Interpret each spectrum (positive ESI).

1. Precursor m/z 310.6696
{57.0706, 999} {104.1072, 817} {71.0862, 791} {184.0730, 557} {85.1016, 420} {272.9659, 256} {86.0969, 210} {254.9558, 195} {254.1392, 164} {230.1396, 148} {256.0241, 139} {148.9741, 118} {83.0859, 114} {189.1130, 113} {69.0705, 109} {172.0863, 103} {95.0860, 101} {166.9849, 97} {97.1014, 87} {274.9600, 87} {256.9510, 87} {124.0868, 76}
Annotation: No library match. No formula scored well. Low-mass fragments fit 104.1072 C5H14NO+, 97.1014 C7H13+, 95.0860 C7H11+, 86.0969 C5H12N+, 85.1016 C6H13+, 83.0859 C6H11+, 71.0862 C5H11+, 69.0705 C5H9+, 57.0706 C4H9+. Commonly read as 104.1072 (choline), though other structures fit. RT 21.6 min.

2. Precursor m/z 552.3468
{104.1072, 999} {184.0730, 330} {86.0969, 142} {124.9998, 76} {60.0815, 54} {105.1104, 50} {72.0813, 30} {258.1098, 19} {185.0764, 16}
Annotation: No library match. No formula scored well. Low-mass fragments fit 104.1072 C5H14NO+, 86.0969 C5H12N+, 60.0815 C3H10N+. Commonly read as 104.1072 (choline), though other structures fit. RT 21.8 min.

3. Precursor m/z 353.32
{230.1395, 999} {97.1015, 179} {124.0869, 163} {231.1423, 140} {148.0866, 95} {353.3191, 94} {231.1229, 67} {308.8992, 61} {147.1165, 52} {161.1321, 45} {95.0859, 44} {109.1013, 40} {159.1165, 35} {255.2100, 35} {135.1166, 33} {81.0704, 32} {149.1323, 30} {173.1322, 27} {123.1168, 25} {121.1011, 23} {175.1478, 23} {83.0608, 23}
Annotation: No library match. No formula scored well. Low-mass fragments fit 124.0869 C6H10N3+, 97.1015 C7H13+. RT 21.8 min.

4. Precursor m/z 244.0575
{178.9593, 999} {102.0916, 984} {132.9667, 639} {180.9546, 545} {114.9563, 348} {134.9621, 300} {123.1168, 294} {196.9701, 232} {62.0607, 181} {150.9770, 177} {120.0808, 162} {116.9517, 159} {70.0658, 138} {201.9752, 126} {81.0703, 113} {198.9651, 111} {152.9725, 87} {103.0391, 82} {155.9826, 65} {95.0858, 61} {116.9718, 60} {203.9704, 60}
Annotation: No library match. No formula scored well. Low-mass fragments fit 120.0808 C8H10N+, 103.0391 C4H7O3+, 102.0916 C5H12NO+, 81.0703 C6H9+, 70.0658 C4H8N+, 62.0607 C2H8NO+. Commonly read as 120.0808 (phenylalanine immonium), though other structures fit. RT 21.9 min.

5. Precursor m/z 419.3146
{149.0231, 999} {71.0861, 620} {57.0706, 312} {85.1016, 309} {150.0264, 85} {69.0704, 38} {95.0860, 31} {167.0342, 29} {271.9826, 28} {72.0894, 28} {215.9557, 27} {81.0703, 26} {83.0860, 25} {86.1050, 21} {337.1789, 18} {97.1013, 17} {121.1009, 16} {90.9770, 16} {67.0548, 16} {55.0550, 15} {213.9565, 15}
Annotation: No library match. No formula scored well. Low-mass fragments fit 85.1016 C6H13+, 71.0861 C5H11+, 57.0706 C4H9+. RT 21.6 min.

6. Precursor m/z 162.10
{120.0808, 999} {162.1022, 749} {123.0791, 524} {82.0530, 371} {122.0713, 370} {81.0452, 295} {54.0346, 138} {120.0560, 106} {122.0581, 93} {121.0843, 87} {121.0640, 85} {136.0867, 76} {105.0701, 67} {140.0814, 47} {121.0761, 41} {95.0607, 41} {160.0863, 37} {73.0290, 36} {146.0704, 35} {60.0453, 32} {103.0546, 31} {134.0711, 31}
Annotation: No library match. No formula scored well. Low-mass fragments fit 81.0452 C4H5N2+, 54.0346 C3H4N+. RT 21.1 min.

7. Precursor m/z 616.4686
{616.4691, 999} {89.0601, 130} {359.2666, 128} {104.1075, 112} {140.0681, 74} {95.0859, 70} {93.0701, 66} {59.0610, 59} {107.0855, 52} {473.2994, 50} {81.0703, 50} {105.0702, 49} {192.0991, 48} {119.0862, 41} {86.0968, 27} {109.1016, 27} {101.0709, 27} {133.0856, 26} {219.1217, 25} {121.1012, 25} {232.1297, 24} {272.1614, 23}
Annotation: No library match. No formula scored well. Low-mass fragments fit 121.1012 C9H13+, 119.0862 C9H11+, 109.1016 C8H13+, 107.0855 C8H11+, 105.0702 C8H9+, 104.1075 C5H14NO+, 101.0709 C4H9N2O+, 95.0859 C7H11+, 93.0701 C7H9+, 89.0601 C4H9O2+, 86.0968 C5H12N+, 81.0703 C6H9+, 59.0610 C2H7N2+. Commonly read as 104.1075 (choline), 89.0601 (polyethylene glycol unit), 86.0968 (leucine or isoleucine immonium), though other structures fit. RT 21.3 min.

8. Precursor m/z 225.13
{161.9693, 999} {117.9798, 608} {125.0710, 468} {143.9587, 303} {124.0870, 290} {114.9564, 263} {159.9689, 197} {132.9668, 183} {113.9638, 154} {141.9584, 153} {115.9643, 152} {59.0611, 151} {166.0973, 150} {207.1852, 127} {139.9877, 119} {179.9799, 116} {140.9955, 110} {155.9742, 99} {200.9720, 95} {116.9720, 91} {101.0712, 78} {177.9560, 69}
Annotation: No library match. No formula scored well. RT 21.8 min.

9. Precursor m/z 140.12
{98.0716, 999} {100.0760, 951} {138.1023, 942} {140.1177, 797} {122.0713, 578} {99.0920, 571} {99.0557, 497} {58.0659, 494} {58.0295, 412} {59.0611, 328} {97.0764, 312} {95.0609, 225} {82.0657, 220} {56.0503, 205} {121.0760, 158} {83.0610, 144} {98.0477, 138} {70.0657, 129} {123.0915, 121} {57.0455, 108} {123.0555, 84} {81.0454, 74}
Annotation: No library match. No formula scored well. Low-mass fragments fit 123.0915 C7H11N2+, 99.0920 C5H11N2+, 98.0716 C4H8N3+, 97.0764 C5H9N2+, 95.0609 C5H7N2+, 83.0610 C4H7N2+, 82.0657 C5H8N+, 81.0454 C4H5N2+, 70.0657 C4H8N+, 59.0611 C2H7N2+, 58.0659 C3H8N+, 57.0455 C2H5N2+, 56.0503 C3H6N+. RT 21.1 min.

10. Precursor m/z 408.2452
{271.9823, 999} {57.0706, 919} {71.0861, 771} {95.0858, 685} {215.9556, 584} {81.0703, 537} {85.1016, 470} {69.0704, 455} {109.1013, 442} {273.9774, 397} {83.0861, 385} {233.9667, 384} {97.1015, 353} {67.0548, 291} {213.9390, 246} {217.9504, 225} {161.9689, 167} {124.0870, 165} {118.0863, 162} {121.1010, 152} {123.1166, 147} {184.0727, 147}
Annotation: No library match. No formula scored well. Low-mass fragments fit 124.0870 C6H10N3+, 123.1166 C9H15+, 121.1010 C9H13+, 118.0863 C5H12NO2+, 109.1013 C8H13+, 97.1015 C7H13+, 95.0858 C7H11+, 85.1016 C6H13+, 83.0861 C6H11+, 81.0703 C6H9+, 71.0861 C5H11+, 69.0704 C5H9+, 67.0548 C5H7+, 57.0706 C4H9+. RT 21.6 min.

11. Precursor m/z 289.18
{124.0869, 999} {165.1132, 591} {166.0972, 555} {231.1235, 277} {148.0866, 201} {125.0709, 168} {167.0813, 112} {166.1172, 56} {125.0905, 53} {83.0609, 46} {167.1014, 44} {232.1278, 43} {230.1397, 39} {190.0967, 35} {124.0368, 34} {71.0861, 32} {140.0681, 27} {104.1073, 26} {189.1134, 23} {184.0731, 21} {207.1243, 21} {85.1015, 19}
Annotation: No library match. No formula scored well. Low-mass fragments fit 125.0709 C6H9N2O+, 124.0869 C6H10N3+. RT 21.8 min.

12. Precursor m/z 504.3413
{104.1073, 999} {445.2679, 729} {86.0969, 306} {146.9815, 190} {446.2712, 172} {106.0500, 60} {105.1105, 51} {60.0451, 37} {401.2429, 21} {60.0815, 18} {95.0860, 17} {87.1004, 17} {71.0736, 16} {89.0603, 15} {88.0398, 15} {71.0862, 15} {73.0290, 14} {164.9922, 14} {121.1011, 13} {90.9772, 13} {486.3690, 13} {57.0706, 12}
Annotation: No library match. No formula scored well. Low-mass fragments fit 106.0500 C3H8NO3+, 104.1073 C5H14NO+, 86.0969 C5H12N+. Commonly read as 104.1073 (choline), 86.0969 (leucine or isoleucine immonium), though other structures fit. RT 21.3 min.

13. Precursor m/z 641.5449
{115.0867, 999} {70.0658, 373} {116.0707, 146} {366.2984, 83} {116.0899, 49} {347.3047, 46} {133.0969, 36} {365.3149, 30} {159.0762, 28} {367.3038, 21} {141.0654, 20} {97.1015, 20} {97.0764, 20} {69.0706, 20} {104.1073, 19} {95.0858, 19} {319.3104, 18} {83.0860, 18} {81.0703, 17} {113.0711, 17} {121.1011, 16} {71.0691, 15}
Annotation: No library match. No formula scored well. Low-mass fragments fit 116.0707 C5H10NO2+, 115.0867 C5H11N2O+, 70.0658 C4H8N+. Commonly read as 70.0658 (proline immonium), though other structures fit. RT 21.3 min.

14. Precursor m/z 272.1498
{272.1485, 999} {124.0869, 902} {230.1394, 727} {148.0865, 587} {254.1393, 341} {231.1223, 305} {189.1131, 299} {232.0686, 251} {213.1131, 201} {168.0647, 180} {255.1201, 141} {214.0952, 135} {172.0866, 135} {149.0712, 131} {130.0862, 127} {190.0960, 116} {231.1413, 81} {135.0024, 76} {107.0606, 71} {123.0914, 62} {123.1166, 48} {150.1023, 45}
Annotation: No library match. No formula scored well. Low-mass fragments fit 124.0869 C6H10N3+, 123.1166 C9H15+, 107.0606 C6H7N2+. RT 21.2 min.

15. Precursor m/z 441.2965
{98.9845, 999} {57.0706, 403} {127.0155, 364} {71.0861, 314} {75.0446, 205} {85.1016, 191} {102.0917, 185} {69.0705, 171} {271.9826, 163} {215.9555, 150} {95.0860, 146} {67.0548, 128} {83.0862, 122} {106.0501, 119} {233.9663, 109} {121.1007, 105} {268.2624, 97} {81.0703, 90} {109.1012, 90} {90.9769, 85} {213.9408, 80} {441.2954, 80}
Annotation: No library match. No formula scored well. Low-mass fragments fit 109.1012 C8H13+, 106.0501 C3H8NO3+, 102.0917 C5H12NO+, 95.0860 C7H11+, 85.1016 C6H13+, 83.0862 C6H11+, 81.0703 C6H9+, 75.0446 C3H7O2+, 71.0861 C5H11+, 69.0705 C5H9+, 67.0548 C5H7+, 57.0706 C4H9+. RT 21.5 min.

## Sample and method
Sample origin: Nostoc punctiforme
MS platform: Q Exactive
Preparation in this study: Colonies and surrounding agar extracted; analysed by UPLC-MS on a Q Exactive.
Study design: Nostoc punctiforme wild type and a pks2 knockout mutant were grown on nitrogen-replete (BG11) and nitrogen-free (BG110) agar. Colonies and surrounding agar were extracted to compare metabolite profiles between mutant and wild type.
Strain: ATCC 29133 (PCC 73102)
Extract: colony and surrounding agar
Genotype: wild type
Medium: BG110 agar (no nitrogen)
Title: Nostoc punctiforme ATCC 29133
Repository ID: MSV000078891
